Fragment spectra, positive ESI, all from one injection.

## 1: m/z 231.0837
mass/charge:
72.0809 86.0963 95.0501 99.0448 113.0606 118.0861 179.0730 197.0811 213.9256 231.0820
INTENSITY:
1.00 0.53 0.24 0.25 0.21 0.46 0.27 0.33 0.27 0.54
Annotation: By mass alone: 95.0501 C6H7O+, 72.0809 C4H10N+. Retention 0.9 min.

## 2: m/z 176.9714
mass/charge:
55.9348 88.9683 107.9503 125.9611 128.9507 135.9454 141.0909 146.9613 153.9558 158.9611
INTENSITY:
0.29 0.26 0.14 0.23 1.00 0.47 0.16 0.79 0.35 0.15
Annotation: Likely inorganic or metal-containing ion. Retention 0.9 min.

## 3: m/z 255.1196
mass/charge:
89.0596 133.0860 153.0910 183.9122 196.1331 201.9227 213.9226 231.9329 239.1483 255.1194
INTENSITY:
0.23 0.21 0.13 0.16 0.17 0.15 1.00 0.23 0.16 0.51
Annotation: By mass alone: 89.0596 C4H9O2+. Retention 0.9 min.

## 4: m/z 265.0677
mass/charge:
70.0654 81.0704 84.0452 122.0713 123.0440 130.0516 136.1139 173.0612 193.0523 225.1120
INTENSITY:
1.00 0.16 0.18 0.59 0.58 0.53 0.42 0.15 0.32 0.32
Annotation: By mass alone: 81.0704 C6H9+, 70.0654 C4H8N+. Retention 0.9 min.

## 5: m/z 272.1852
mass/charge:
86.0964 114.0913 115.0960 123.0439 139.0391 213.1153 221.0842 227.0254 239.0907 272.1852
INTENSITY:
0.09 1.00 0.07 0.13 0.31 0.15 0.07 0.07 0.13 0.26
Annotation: By mass alone: 86.0964 C5H12N+. Retention 0.9 min.

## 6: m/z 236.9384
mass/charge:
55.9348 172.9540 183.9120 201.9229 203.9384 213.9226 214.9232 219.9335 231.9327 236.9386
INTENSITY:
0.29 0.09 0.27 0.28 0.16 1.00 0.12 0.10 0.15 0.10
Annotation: Likely inorganic or metal-containing ion. Retention 0.9 min.

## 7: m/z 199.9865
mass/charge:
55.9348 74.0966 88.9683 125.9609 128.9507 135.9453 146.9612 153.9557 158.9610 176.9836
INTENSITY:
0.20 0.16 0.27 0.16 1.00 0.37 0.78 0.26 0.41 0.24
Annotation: Likely inorganic or metal-containing ion. Retention 1.0 min.

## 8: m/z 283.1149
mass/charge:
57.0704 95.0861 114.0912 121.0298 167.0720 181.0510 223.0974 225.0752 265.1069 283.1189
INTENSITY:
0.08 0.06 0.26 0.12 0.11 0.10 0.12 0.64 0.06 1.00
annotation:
[C4H9+] [C7H11+] - [C7H5O2+] - [C9H9O4+] [C12H15O4+ (loss of C2H4O2)] [C11H13O5+ (loss of C3H6O)] [C14H17O5+ (loss of H2O)] [C14H19O6+ precursor]
Annotation: Best ion formula, uncertain: C14H19O6+. The call may need more than this one scan. Retention 1.0 min.

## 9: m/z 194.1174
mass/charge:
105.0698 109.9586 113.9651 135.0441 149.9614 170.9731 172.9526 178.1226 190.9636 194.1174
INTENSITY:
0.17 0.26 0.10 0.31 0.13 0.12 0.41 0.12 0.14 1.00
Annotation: C11H16NO2+; most likely C11H15NO2 as [M+H]+. No structure assigned. Retention 1.0 min.

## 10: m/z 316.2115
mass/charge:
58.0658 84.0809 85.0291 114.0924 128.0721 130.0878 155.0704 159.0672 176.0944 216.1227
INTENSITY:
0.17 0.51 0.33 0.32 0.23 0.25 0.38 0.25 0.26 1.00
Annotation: Candidate ion formulas, none certain: C16H30NO5+ (80% of fragment height). If right, neutral C16H29NO5, [M+H]+. Assuming C16H30NO5+: assigned ions: 216.1227 C10H18NO4+, 155.0704 C8H11O3+, 114.0924 C6H12NO+, 85.0291 C4H5O2+, 84.0809 C5H10N+, 58.0658 C3H8N+. Retention 1.0 min.

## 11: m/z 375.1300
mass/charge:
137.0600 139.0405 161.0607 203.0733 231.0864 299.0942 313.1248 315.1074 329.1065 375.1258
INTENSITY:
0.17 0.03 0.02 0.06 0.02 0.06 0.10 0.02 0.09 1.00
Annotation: Losses from the precursor: C2H4O2 to 315.1074. Retention 1.0 min.

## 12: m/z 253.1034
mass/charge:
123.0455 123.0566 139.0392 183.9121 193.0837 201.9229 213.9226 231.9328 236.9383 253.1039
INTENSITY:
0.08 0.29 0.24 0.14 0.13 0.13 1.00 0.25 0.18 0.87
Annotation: Best ion formula, uncertain: C8H17N2O7+. Another ion of the same compound would help confirm this. Much of the strong signal is not assigned to this ion. Retention 1.0 min.

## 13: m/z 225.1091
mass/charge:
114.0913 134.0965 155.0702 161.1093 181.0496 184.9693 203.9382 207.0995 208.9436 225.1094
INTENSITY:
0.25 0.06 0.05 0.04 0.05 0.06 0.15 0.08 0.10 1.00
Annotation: Best ion formula, uncertain: C10H18NaO4+. A better scan would help confirm this. Retention 1.0 min.

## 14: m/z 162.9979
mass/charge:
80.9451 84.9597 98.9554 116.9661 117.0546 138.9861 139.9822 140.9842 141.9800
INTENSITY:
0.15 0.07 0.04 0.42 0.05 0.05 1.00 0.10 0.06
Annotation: Likely inorganic or metal-containing ion. Retention 1.0 min.

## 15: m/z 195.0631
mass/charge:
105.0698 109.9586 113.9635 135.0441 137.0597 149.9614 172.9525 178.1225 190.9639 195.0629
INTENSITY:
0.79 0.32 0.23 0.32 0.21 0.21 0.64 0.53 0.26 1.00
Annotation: Unassigned. Retention 1.0 min.

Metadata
Sample origin: Homo sapiens
MS platform: Q Exactive
Preparation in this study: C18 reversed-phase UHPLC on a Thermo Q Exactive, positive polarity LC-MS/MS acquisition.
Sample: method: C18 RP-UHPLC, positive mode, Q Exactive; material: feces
Data set: ONR HumanStudy
